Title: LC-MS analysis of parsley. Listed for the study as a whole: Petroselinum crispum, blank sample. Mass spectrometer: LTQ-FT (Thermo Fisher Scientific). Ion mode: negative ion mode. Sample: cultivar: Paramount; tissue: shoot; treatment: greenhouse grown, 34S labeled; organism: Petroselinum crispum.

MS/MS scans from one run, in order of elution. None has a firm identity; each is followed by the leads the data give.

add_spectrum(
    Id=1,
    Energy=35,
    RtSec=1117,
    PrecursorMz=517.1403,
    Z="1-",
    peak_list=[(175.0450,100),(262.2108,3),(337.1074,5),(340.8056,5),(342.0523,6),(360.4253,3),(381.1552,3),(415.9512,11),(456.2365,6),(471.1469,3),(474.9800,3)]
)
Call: Best ion formula, uncertain: C18H29O17-. This scan alone may not settle the call.

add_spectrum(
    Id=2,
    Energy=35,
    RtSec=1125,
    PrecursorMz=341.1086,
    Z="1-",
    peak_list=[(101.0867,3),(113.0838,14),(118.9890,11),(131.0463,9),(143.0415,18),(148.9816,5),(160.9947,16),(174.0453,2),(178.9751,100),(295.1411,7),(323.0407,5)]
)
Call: Composition C12H21O11-; not identified further. This scan alone may not settle the call. Much of the strong signal is not assigned to this ion.

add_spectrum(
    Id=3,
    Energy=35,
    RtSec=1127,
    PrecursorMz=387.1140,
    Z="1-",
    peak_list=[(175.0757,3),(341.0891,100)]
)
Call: Best ion formula, uncertain: C13H23O13-. This scan alone may not settle the call. Much of the strong signal is not assigned to this ion.

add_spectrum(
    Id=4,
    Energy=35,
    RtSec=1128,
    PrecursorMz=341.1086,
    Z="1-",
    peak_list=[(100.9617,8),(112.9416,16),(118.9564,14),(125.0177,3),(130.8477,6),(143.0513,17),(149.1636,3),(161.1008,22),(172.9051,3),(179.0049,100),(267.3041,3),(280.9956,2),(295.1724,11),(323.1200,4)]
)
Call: Composition C12H21O11-; not identified further. This scan alone may not settle the call.

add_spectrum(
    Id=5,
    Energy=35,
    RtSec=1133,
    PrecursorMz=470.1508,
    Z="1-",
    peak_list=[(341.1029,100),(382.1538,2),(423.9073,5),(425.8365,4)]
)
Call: Tentative formulas, best first: C21H30NO7P2- (57% of fragment height).

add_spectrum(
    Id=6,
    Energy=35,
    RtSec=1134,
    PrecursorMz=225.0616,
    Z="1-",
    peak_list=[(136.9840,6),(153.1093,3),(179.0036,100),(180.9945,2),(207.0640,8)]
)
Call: Best ion formula, uncertain: C7H13O8-. This scan alone may not settle the call. Much of the strong signal is not assigned to this ion.

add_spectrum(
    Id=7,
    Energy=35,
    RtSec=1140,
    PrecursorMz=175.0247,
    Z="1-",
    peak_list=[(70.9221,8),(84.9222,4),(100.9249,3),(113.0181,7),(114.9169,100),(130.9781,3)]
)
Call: Best ion formula, uncertain: C6H7O6-. Much of the strong signal is not assigned to this ion.

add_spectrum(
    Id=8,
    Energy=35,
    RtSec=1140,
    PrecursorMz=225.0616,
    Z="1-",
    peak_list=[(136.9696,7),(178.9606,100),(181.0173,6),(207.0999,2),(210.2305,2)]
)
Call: Best ion formula, uncertain: C7H13O8-. Much of the strong signal is not assigned to this ion.

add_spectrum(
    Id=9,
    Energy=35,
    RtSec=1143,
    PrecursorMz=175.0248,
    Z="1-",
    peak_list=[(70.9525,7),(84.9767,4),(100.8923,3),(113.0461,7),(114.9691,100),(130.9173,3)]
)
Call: Best ion formula, uncertain: C6H7O6-. Much of the strong signal is not assigned to this ion. The spectrum may be mixed.

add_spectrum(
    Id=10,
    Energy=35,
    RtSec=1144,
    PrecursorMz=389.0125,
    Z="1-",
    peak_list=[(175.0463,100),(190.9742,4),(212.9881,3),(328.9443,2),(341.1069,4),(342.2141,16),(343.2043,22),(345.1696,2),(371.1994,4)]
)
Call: Tentative formulas, best first: C13H13N2O8S2- (45% of fragment height).

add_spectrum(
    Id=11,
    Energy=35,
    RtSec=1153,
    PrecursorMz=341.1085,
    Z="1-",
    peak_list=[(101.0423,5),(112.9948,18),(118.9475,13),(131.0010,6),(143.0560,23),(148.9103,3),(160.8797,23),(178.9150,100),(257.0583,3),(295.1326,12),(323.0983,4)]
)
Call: Best ion formula, uncertain: C12H21O11-. Another ion of the same compound would help confirm this. Much of the strong signal is not assigned to this ion.

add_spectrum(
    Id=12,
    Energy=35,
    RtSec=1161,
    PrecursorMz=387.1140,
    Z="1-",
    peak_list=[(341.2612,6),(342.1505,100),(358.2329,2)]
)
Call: Best ion formula, uncertain: C13H23O13-. This scan alone may not settle the call. Much of the strong signal is not assigned to this ion.

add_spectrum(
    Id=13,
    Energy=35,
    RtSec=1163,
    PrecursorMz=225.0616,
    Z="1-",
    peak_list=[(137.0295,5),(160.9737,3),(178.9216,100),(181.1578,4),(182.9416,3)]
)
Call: Best ion formula, uncertain: C7H13O8-. This scan alone may not settle the call. Much of the strong signal is not assigned to this ion.

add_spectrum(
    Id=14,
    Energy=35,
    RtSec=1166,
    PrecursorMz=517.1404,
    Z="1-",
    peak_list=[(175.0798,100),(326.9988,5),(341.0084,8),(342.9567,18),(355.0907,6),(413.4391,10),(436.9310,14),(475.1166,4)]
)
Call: Best ion formula, uncertain: C18H29O17-. This scan alone may not settle the call. Much of the strong signal is not assigned to this ion.

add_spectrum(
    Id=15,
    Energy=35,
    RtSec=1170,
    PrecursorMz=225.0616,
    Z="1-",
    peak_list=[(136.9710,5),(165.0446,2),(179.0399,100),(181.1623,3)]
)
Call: Best ion formula, uncertain: C7H13O8-. This scan alone may not settle the call. Much of the strong signal is not assigned to this ion.

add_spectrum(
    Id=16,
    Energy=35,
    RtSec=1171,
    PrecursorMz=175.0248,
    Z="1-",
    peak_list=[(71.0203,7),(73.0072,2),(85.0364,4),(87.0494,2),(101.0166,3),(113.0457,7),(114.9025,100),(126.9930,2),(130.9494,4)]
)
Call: Best ion formula, uncertain: C6H7O6-. Much of the strong signal is not assigned to this ion.

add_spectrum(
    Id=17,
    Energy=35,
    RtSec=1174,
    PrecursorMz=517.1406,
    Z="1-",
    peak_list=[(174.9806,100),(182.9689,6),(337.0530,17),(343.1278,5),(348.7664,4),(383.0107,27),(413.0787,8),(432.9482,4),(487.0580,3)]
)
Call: Best ion formula, uncertain: C18H29O17-. This scan alone may not settle the call. Much of the strong signal is not assigned to this ion.

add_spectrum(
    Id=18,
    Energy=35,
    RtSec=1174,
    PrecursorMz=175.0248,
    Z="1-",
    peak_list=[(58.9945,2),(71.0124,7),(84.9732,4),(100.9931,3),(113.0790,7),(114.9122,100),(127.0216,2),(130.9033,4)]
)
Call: Likely inorganic or metal-containing ion. Estimated probability 0.80.

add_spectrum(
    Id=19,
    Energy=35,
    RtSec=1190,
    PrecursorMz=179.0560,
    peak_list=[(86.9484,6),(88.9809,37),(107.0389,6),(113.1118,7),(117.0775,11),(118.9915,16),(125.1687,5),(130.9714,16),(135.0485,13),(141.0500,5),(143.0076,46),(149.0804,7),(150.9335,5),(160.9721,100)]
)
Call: Best ion formula, uncertain: C6H11O6-. Much of the strong signal is not assigned to this ion.

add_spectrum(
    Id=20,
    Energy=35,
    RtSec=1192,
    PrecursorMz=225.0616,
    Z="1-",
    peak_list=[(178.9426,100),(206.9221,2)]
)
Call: Composition C7H13O8-; not identified further. This scan alone may not settle the call. Much of the strong signal is not assigned to this ion. The spectrum may be mixed.

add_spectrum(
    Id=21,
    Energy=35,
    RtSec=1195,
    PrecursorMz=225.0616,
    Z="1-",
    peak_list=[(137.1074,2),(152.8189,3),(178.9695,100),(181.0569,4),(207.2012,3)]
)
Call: Best ion formula, uncertain: C7H13O8-. Much of the strong signal is not assigned to this ion.

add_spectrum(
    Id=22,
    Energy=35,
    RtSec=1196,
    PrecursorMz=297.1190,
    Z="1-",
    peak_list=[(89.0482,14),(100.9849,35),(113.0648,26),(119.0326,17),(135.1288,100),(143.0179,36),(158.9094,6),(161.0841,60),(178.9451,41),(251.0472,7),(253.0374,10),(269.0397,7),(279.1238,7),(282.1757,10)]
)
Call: Best ion formula, uncertain: C11H21O9-. This scan alone may not settle the call. Much of the strong signal is not assigned to this ion.

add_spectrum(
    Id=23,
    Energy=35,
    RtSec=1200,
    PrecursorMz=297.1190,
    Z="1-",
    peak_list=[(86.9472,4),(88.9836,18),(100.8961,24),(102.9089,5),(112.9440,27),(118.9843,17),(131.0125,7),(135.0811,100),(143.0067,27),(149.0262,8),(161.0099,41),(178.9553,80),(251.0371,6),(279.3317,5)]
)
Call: Best ion formula, uncertain: C11H21O9-. This scan alone may not settle the call. Much of the strong signal is not assigned to this ion.

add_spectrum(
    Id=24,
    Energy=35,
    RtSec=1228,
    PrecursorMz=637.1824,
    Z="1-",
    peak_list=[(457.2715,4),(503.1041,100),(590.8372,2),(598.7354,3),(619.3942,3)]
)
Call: Tentative formulas, best first: C22H37O21- (58% of fragment height); C35H29N2O10- (58% of fragment height).

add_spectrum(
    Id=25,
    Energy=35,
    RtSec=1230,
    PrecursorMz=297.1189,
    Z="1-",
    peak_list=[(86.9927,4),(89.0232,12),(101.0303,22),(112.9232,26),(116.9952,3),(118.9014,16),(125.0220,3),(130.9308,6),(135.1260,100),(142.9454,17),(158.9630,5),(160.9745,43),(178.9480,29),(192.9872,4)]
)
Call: Composition C11H21O9-; not identified further. This scan alone may not settle the call. Much of the strong signal is not assigned to this ion.

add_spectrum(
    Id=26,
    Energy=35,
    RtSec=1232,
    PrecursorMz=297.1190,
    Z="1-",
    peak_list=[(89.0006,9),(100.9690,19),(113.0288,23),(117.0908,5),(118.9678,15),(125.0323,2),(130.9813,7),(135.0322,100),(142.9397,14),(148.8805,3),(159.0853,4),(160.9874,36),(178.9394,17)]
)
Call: Composition C11H21O9-; not identified further. This scan alone may not settle the call. Much of the strong signal is not assigned to this ion.

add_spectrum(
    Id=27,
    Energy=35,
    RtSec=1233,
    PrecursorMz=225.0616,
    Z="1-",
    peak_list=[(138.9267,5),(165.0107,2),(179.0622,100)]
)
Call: Best ion formula, uncertain: C7H13O8-. Another ion of the same compound would help confirm this. Much of the strong signal is not assigned to this ion.

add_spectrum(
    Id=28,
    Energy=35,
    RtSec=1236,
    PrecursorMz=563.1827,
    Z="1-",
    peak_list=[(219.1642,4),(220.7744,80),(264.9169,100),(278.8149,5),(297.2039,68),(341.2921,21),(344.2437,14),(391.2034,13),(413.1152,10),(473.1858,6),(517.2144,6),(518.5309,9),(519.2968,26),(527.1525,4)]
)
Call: Best ion formula, uncertain: C20H35O18-. Another ion of the same compound would help confirm this. Much of the strong signal is not assigned to this ion.

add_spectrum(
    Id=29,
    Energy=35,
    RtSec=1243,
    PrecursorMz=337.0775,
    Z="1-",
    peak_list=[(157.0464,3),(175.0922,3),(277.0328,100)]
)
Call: Best ion formula, uncertain: C12H17O11-. This scan alone may not settle the call. Much of the strong signal is not assigned to this ion.
